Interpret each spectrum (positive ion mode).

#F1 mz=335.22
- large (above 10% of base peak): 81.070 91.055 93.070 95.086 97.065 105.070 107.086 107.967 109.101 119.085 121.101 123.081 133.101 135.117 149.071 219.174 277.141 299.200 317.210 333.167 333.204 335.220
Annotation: Fragments with one fitting formula: 135.117 C10H15+, 133.101 C10H13+, 123.081 C8H11O+, 121.101 C9H13+, 119.085 C9H11+, 109.101 C8H13+, 107.086 C8H11+, 105.070 C8H9+, 97.065 C6H9O+, 95.086 C7H11+, 93.070 C7H9+, 91.055 C7H7+, 81.070 C6H9+. No formula scored well. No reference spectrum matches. Observed at 14.6 min.

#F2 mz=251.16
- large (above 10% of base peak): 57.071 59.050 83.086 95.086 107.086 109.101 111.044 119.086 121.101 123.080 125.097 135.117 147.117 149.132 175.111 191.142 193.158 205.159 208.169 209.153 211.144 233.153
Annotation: Fragments with one fitting formula: 109.101 C8H13+, 83.086 C6H11+, 59.050 C3H7O+, 57.071 C4H9+. No formula scored well. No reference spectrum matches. Observed at 14.6 min.

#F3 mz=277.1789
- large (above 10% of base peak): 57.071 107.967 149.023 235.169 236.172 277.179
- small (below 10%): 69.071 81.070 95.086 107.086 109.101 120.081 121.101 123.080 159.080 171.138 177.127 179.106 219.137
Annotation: Fragments with one fitting formula: 57.071 C4H9+. No formula scored well. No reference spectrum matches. Observed at 14.6 min.

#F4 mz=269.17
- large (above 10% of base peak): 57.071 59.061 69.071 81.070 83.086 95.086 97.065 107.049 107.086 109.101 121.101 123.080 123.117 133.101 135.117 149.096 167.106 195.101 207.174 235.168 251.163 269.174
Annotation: Fragments with one fitting formula: 135.117 C10H15+, 133.101 C10H13+, 123.117 C9H15+, 123.080 C8H11O+, 121.101 C9H13+, 109.101 C8H13+, 107.086 C8H11+, 107.049 C7H7O+, 97.065 C6H9O+, 95.086 C7H11+, 83.086 C6H11+, 81.070 C6H9+, 69.071 C5H9+, 59.061 C2H7N2+, 57.071 C4H9+. No formula scored well. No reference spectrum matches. Observed at 14.6 min.

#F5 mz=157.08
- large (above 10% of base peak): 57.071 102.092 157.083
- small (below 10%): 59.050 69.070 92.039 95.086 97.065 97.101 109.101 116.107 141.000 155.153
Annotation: Fragments with one fitting formula: 69.070 C5H9+, 57.071 C4H9+. No formula scored well. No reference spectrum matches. Observed at 14.6 min.

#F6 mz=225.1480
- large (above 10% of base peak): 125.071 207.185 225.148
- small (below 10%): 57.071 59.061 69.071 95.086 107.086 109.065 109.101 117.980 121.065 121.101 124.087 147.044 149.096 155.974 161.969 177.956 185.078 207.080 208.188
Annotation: Fragments with one fitting formula: 121.101 C9H13+, 109.101 C8H13+, 109.065 C7H9O+, 107.086 C8H11+, 95.086 C7H11+, 69.071 C5H9+, 59.061 C2H7N2+, 57.071 C4H9+. No formula scored well. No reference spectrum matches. Observed at 14.7 min.

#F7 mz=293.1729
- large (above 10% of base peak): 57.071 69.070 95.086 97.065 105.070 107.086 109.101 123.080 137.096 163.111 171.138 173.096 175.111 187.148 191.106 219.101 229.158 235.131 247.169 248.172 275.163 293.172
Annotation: Fragments with one fitting formula: 109.101 C8H13+, 107.086 C8H11+, 97.065 C6H9O+, 95.086 C7H11+, 69.070 C5H9+, 57.071 C4H9+. No formula scored well. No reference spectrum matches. Observed at 14.7 min.

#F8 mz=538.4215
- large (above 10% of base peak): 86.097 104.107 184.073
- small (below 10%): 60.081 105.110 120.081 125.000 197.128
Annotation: Fragments with one fitting formula: 104.107 C5H14NO+, 86.097 C5H12N+. Often a marker: 104.107 (choline); isomers are possible. No formula scored well. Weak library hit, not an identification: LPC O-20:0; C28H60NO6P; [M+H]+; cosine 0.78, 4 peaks. Observed at 14.7 min.

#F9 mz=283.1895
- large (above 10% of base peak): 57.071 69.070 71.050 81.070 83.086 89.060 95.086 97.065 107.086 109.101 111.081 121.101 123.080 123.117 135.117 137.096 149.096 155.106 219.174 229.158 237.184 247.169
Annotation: Fragments with one fitting formula: 135.117 C10H15+, 123.117 C9H15+, 121.101 C9H13+, 111.081 C7H11O+, 109.101 C8H13+, 107.086 C8H11+, 97.065 C6H9O+, 95.086 C7H11+, 89.060 C4H9O2+, 83.086 C6H11+, 81.070 C6H9+, 71.050 C4H7O+, 69.070 C5H9+, 57.071 C4H9+. No formula scored well. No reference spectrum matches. Observed at 14.7 min.

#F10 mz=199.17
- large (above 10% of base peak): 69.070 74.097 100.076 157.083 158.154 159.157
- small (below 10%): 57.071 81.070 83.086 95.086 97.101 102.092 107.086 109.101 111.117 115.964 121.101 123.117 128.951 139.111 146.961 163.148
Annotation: Fragments with one fitting formula: 123.117 C9H15+, 111.117 C8H15+, 109.101 C8H13+, 97.101 C7H13+, 95.086 C7H11+, 83.086 C6H11+, 81.070 C6H9+, 69.070 C5H9+, 57.071 C4H9+. No formula scored well. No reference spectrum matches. Observed at 14.7 min.

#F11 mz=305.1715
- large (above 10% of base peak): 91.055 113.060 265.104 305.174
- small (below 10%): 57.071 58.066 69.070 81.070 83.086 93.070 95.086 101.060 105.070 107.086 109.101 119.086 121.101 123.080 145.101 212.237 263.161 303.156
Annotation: Fragments with one fitting formula: 121.101 C9H13+, 119.086 C9H11+, 113.060 C6H9O2+, 109.101 C8H13+, 107.086 C8H11+, 105.070 C8H9+, 101.060 C5H9O2+, 95.086 C7H11+, 93.070 C7H9+, 91.055 C7H7+, 83.086 C6H11+, 81.070 C6H9+, 69.070 C5H9+, 58.066 C3H8N+, 57.071 C4H9+. Often a marker: 91.055 (benzyl or tropylium); isomers are possible. No formula scored well. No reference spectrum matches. Observed at 14.7 min.

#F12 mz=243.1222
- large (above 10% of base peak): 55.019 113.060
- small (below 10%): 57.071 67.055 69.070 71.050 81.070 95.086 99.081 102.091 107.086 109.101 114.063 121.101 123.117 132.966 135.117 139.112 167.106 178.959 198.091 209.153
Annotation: Fragments with one fitting formula: 123.117 C9H15+, 121.101 C9H13+, 113.060 C6H9O2+, 102.091 C5H12NO+, 55.019 C3H3O+. No formula scored well. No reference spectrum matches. Observed at 14.7 min.

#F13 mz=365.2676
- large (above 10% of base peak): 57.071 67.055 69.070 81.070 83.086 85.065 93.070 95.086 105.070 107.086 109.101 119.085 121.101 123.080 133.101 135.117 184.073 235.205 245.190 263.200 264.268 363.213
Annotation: Fragments with one fitting formula: 135.117 C10H15+, 133.101 C10H13+, 123.080 C8H11O+, 121.101 C9H13+, 119.085 C9H11+, 109.101 C8H13+, 107.086 C8H11+, 105.070 C8H9+, 95.086 C7H11+, 93.070 C7H9+, 85.065 C5H9O+, 83.086 C6H11+, 81.070 C6H9+, 69.070 C5H9+, 67.055 C5H7+, 57.071 C4H9+. No formula scored well. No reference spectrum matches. Observed at 14.8 min.

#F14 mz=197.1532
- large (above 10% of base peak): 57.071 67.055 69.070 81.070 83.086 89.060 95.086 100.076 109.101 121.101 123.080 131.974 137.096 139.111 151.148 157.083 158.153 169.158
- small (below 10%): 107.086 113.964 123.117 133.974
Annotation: Fragments with one fitting formula: 123.117 C9H15+, 121.101 C9H13+, 109.101 C8H13+, 107.086 C8H11+, 95.086 C7H11+, 89.060 C4H9O2+, 83.086 C6H11+, 81.070 C6H9+, 69.070 C5H9+, 67.055 C5H7+, 57.071 C4H9+. Often a marker: 89.060 (polyethylene glycol unit); isomers are possible. No formula scored well. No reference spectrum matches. Observed at 14.8 min.

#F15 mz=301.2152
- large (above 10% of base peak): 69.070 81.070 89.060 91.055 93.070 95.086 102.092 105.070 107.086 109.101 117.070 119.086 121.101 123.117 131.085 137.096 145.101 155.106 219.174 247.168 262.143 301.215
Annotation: Fragments with one fitting formula: 145.101 C11H13+, 131.085 C10H11+, 123.117 C9H15+, 121.101 C9H13+, 119.086 C9H11+, 117.070 C9H9+, 109.101 C8H13+, 107.086 C8H11+, 105.070 C8H9+, 95.086 C7H11+, 93.070 C7H9+, 91.055 C7H7+, 89.060 C4H9O2+, 81.070 C6H9+, 69.070 C5H9+. Often a marker: 91.055 (benzyl or tropylium), 89.060 (polyethylene glycol unit); isomers are possible. No formula scored well. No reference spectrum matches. Observed at 14.8 min.

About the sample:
Species: Nostoc punctiforme
MS platform: Q Exactive
Preparation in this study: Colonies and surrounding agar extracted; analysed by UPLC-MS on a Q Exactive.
Strain: ATCC 29133 (PCC 73102)
Extract: colony and surrounding agar
Medium: BG110 agar (no nitrogen)
Genotype: wild type
Title: Nostoc punctiforme ATCC 29133
